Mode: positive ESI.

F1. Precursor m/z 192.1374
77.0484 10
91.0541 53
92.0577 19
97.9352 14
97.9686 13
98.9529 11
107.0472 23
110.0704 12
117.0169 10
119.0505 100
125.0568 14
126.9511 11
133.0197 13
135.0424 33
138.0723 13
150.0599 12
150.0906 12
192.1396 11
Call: Likely formula C12H17NO ([M+H]+, ion C12H18NO+). Observed at 2.5 min.

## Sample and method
Source given for the study: environmental samples
Acquired on: maXis
Study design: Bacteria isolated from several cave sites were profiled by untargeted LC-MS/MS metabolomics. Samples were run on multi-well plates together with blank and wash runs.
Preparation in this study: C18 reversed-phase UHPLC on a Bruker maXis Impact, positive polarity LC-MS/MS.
Material: bacterial isolate
Setting: cave
Title: Cave Bacteria Metabolic Profiling
